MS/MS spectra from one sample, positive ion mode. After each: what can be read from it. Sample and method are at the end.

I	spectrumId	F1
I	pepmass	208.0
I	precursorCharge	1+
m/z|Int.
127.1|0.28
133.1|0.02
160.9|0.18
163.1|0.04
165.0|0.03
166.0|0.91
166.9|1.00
Reads as inorganic or metal-containing ion. A better scan would help confirm this. Observed at 1351 s.

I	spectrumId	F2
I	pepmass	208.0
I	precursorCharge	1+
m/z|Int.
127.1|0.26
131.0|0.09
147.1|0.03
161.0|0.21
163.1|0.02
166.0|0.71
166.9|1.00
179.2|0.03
Reads as inorganic or metal-containing ion. Observed at 1353 s.

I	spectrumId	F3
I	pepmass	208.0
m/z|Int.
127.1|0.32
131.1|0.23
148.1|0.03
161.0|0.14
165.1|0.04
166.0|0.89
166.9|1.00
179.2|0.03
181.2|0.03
Reads as inorganic or metal-containing ion. A better scan would help confirm this. Observed at 1355 s.

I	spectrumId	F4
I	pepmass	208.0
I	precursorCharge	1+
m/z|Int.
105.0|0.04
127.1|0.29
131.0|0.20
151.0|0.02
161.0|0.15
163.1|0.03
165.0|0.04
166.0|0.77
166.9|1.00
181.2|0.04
Reads as inorganic or metal-containing ion. A better scan would help confirm this. Observed at 1358 s.

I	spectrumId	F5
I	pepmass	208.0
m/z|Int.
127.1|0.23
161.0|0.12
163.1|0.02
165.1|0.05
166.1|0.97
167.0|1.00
Reads as inorganic or metal-containing ion. A better scan would help confirm this. Observed at 1348 s.

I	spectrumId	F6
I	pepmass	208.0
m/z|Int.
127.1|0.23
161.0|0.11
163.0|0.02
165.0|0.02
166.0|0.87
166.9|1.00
Reads as inorganic or metal-containing ion. A better scan would help confirm this. Observed at 1350 s.

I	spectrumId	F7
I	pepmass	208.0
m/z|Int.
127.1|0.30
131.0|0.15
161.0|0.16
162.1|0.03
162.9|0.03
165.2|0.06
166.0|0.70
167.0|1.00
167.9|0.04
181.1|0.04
Reads as inorganic or metal-containing ion. A better scan would help confirm this. Observed at 1354 s.

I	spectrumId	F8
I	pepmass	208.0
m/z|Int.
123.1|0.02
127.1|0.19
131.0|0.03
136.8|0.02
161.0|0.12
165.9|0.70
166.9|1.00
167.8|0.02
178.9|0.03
Reads as inorganic or metal-containing ion. A better scan would help confirm this. Observed at 1352 s.

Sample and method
Organism: Thalassiosira pseudonana
Instrument: Thermo Scientific LTQ FT Ultra
Study design: The study characterizes dissolved organic matter produced by the diatom Thalassiosira pseudonana using untargeted metabolomics. It profiles both intracellular (endo) and extracellular (exo) metabolites.
Sample: method: reverse phase LC, LTQ FT Ultra, ESI positive; extract: 90:10 water:acetonitrile
Title: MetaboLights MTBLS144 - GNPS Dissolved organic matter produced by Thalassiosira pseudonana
